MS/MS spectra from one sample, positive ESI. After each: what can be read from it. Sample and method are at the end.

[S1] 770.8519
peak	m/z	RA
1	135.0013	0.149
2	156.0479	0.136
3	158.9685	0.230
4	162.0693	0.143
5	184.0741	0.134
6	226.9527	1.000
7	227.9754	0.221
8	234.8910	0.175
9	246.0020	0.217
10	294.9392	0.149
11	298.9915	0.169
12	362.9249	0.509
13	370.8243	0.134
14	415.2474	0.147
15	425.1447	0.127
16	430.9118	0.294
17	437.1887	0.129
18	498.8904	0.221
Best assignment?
Likely salt cluster ion: C11H7O18F6Na10+. This scan alone may not settle the call. Eluted at 13.2 min.

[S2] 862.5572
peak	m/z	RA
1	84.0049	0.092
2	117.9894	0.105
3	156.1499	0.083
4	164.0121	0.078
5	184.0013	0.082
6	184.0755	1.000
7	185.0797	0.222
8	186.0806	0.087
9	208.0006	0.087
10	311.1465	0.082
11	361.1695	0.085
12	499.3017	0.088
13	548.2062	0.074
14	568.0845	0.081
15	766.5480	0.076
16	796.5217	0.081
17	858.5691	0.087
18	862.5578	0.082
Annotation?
Best ion formula, uncertain: C48H81NO10P+. Eluted at 9.0 min.
Possible structures for C48H80NO10P [M+H]+ (probability): CCC=CCC=CCC(O)C=CC=CCC=CCCCC(=O)OC(COC(=O)CCCCCCCCCCc1oc(CCC)c(C)c1C)COP(=O)([O-])OCC[N+](C)(C)C (0.04); CCC=CC(O)CC=CC=CCC=CCC=CCCCC(=O)OC(COC(=O)CCCCCCCCCCc1oc(CCC)c(C)c1C)COP(=O)([O-])OCC[N+](C)(C)C (0.03); other (0.93)
Peak formulas, by exact mass: 184.0013 C3H7NO6P+; 208.0006 C5H7NO6P+; 499.3017 C23H48O9P+; 862.5578 C48H81NO10P+ precursor

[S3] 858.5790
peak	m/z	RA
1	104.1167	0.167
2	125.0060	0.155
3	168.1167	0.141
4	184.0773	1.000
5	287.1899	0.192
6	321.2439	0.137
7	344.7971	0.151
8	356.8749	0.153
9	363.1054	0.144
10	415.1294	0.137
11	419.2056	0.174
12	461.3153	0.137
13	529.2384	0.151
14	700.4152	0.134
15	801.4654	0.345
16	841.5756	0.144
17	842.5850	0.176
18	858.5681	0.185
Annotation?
Best ion formula, uncertain: C46H85NO11P+. This scan alone may not settle the call. Eluted at 9.5 min.

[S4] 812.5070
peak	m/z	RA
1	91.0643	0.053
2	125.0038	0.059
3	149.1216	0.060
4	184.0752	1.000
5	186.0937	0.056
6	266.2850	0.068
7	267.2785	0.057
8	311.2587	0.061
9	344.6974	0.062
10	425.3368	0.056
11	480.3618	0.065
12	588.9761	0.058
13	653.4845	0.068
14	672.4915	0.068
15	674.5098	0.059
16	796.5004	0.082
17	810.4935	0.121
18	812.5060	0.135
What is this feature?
Best ion formula, uncertain: C41H76NNaO11P+. Another ion of the same compound would help confirm this. Eluted at 8.4 min.
Peak formulas, by exact mass: 266.2850 C18H36N+; 311.2587 C19H35O3+; 480.3618 C28H51NO3P+; 672.4915 C35H72NNaO7P+; 812.5060 C41H76NNaO11P+ precursor

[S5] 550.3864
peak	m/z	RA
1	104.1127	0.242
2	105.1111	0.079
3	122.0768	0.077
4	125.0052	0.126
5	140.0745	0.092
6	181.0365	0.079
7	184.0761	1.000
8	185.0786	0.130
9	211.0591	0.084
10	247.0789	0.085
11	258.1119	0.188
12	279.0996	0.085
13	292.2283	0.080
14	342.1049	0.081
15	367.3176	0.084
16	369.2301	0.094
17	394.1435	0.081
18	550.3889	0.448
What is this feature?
Tentatively the lipid LPC 20:1 (C28H56NO7P, [M+H]+). Eluted at 7.6 min.
Peak formulas, by exact mass: 279.0996 C11H20O6P+; 292.2283 C18H30NO2+; 550.3889 C28H57NO7P+ precursor

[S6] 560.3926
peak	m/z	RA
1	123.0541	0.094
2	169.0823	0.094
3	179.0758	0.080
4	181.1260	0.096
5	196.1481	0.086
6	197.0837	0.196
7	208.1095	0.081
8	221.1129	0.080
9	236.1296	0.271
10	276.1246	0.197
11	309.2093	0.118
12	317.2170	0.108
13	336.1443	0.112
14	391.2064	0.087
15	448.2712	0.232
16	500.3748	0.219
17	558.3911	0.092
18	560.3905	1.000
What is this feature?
Best ion formula, uncertain: C31H55NNaO6+. This scan alone may not settle the call. Eluted at 9.7 min.

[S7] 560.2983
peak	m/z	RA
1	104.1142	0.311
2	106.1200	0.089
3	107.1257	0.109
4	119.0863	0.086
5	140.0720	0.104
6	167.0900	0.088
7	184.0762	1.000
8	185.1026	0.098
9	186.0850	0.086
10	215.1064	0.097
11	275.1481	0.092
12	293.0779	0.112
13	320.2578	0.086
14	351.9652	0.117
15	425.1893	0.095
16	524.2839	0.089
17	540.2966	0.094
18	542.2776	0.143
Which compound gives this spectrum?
Fragments with one fitting formula: 119.0863 C9H11+. Eluted at 4.8 min.

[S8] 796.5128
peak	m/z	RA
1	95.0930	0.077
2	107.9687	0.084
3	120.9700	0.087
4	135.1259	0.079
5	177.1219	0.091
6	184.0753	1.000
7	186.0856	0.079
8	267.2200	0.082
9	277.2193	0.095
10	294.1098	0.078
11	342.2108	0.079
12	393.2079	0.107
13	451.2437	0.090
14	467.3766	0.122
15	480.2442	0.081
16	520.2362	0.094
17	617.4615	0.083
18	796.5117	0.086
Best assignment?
Tentatively the lipid PS 37:5 (C43H74NO10P, [M+H]+). Eluted at 8.4 min.
Peak formulas, by exact mass: 294.1098 C11H21NO6P+; 393.2079 C25H29O4+; 451.2437 C21H40O8P+; 467.3766 C31H49NO2+•; 796.5117 C43H75NO10P+ precursor

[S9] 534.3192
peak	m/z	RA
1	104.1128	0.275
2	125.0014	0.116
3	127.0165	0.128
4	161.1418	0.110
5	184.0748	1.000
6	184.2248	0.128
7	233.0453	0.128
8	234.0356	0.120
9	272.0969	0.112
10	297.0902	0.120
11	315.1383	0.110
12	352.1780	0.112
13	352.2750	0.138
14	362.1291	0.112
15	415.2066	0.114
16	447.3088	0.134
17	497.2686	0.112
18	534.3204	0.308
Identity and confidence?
Best ion formula, uncertain: C26H49NO8P+. This scan alone may not settle the call. Eluted at 5.8 min.

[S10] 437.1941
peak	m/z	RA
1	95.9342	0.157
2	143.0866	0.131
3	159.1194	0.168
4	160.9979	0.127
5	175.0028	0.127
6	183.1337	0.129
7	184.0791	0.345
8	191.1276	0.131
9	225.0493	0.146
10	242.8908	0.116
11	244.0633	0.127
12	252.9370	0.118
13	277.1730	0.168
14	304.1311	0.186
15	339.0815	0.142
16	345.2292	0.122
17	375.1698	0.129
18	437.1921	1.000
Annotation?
Best ion formula, uncertain: C24H30NaO6+. This scan alone may not settle the call. Much of the strong signal is not assigned to this ion. Eluted at 6.1 min.

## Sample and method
Organism or sample type: Mus musculus
MS platform: maXis
Extract: ethanol-water (9:1)
Sex: female
Health: healthy
Genotype: specific pathogen free
Method: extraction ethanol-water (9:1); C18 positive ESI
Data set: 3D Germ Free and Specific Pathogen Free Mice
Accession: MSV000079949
